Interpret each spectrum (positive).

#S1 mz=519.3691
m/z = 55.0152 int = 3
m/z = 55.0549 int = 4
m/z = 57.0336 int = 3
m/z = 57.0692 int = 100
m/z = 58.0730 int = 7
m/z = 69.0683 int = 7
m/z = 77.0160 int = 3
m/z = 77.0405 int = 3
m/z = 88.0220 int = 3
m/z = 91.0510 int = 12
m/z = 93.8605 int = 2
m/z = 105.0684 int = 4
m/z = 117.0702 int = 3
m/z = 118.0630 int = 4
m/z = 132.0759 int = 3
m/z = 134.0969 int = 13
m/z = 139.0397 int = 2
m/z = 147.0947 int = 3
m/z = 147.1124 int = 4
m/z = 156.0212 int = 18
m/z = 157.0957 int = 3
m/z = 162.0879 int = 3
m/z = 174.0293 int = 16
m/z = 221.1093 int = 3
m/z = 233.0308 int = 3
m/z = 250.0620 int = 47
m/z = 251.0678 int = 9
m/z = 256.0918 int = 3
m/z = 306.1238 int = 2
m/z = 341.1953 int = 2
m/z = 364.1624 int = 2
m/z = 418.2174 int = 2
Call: By mass alone: 69.0683 C5H9+, 57.0692 C4H9+. RT 3.0 min.

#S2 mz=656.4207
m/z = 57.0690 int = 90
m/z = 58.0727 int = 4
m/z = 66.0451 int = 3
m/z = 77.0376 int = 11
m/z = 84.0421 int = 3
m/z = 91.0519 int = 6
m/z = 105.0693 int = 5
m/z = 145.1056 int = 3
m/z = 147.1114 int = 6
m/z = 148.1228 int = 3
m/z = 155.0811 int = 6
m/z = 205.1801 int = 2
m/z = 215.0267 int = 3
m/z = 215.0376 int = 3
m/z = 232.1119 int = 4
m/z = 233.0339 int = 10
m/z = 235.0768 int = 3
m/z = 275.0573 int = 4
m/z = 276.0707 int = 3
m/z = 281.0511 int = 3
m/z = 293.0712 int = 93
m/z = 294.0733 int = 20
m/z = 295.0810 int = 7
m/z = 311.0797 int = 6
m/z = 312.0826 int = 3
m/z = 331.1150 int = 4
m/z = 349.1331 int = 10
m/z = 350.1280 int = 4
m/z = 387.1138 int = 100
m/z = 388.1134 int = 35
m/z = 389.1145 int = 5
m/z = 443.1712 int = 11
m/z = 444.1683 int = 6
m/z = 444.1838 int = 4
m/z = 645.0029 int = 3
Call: By mass alone: 147.1114 C6H15N2O2+, 57.0690 C4H9+. RT 3.3 min.

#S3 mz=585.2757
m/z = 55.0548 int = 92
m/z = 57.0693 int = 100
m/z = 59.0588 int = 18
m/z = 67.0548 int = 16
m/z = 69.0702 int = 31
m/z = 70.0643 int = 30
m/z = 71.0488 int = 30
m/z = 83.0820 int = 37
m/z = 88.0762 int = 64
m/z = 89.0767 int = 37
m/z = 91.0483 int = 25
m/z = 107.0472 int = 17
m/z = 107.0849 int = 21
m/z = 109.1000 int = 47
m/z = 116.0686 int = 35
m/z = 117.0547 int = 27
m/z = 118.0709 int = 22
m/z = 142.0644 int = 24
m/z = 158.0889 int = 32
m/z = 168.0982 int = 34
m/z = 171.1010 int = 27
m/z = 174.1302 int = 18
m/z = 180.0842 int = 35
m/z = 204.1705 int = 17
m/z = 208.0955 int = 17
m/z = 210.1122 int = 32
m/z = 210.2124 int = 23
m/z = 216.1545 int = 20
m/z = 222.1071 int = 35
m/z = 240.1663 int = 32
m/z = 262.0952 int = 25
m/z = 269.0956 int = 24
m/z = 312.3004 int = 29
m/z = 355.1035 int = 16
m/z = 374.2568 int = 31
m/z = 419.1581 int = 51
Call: By mass alone: 116.0686 C5H10NO2+, 88.0762 C4H10NO+, 70.0643 C4H8N+, 69.0702 C5H9+, 67.0548 C5H7+, 59.0588 C2H7N2+, 57.0693 C4H9+, 55.0548 C4H7+. Often a marker: 70.0643 (proline immonium); isomers are possible. RT 3.0 min.

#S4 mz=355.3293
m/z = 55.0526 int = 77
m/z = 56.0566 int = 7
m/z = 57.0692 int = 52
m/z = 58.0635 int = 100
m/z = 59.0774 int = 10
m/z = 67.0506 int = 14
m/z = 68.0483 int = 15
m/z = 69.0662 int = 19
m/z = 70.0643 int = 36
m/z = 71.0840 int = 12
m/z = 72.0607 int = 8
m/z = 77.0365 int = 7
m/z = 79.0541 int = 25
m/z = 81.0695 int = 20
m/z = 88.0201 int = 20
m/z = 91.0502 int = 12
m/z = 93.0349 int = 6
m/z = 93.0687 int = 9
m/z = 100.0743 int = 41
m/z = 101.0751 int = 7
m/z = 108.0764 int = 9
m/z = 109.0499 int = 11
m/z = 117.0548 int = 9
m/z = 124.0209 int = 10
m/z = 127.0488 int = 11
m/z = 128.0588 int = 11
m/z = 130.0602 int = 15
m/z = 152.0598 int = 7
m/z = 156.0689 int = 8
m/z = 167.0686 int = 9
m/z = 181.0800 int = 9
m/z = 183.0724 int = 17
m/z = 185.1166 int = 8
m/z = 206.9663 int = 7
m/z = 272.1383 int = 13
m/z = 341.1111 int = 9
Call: By mass alone: 79.0541 C6H7+, 71.0840 C5H11+, 70.0643 C4H8N+, 58.0635 C3H8N+, 57.0692 C4H9+, 55.0526 C4H7+. Often a marker: 70.0643 (proline immonium); isomers are possible. Candidate ion formulas, none certain: C21H43N2O2+, score 0.35. RT 2.9 min.

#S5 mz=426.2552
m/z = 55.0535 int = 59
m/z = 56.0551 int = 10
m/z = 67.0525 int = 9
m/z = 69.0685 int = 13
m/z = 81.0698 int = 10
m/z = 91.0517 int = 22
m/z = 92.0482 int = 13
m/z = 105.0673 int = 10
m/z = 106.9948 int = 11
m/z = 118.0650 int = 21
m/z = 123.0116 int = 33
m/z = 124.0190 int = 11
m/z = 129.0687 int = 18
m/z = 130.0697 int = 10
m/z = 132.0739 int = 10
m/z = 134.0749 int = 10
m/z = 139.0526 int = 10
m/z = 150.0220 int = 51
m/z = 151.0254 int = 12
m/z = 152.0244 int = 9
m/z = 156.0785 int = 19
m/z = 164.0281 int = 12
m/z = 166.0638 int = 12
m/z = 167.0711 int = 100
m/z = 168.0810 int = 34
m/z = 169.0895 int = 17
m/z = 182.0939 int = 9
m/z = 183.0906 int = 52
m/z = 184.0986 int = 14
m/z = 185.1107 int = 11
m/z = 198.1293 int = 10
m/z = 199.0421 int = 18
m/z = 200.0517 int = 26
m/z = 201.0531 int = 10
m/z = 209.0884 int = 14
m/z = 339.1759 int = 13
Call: By mass alone: 118.0650 C8H8N+, 81.0698 C6H9+, 69.0685 C5H9+, 55.0535 C4H7+. RT 2.8 min.

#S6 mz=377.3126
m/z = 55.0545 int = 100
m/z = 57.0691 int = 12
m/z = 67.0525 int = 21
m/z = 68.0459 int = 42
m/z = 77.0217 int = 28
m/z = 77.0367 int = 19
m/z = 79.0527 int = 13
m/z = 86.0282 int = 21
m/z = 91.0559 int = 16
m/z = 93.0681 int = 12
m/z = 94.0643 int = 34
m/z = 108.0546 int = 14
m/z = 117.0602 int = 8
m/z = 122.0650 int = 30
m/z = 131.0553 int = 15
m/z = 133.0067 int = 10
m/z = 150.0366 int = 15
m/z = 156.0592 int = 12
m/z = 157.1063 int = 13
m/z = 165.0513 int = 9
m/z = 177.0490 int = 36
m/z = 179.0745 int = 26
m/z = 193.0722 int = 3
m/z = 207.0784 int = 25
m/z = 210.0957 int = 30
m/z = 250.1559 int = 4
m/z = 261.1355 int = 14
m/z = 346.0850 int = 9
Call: By mass alone: 77.0217 C2H5O3+, 57.0691 C4H9+, 55.0545 C4H7+. RT 2.9 min.

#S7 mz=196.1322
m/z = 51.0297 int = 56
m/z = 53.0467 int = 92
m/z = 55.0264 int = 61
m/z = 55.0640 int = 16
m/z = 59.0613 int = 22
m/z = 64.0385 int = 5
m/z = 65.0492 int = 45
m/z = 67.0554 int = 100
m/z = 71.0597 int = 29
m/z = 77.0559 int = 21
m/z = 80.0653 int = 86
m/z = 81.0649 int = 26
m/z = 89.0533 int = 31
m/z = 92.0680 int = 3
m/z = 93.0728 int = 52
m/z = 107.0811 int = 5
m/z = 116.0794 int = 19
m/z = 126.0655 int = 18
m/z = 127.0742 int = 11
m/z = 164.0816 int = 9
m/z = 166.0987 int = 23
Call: By mass alone: 59.0613 C2H7N2+. RT 1.9 min.

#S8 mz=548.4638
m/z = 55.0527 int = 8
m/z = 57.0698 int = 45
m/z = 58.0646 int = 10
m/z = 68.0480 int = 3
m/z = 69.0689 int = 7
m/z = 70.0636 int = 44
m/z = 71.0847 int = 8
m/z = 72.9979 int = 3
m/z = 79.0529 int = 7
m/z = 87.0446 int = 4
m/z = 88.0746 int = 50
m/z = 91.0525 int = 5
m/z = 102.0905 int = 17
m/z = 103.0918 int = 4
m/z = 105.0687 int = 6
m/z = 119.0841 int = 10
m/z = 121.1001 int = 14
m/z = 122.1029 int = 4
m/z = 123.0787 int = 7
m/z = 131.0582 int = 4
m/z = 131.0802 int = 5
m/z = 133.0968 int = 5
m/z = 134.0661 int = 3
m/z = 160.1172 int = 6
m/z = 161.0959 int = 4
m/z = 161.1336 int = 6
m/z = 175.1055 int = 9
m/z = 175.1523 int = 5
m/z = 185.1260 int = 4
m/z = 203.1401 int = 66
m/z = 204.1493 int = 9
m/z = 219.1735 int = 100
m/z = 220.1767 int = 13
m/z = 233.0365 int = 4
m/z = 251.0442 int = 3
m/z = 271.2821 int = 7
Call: By mass alone: 131.0802 C5H11N2O2+, 88.0746 C4H10NO+, 71.0847 C5H11+, 70.0636 C4H8N+, 69.0689 C5H9+, 58.0646 C3H8N+, 57.0698 C4H9+, 55.0527 C4H7+. Often a marker: 70.0636 (proline immonium); isomers are possible. RT 3.4 min.

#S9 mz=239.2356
m/z = 55.0524 int = 100 ann = C4H7+ (C12H24O lost)
m/z = 65.0405 int = 7
m/z = 122.0066 int = 3
m/z = 139.0517 int = 8
m/z = 140.0549 int = 13
m/z = 191.0651 int = 13
Call: Best ion formula, uncertain: C16H31O+. RT 2.8 min.

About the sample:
Organism: Antarctic bacteria
MS platform: Agilent QTOF
Medium: M2
Treatment: lipopolysaccharide (LPS)
Dataset: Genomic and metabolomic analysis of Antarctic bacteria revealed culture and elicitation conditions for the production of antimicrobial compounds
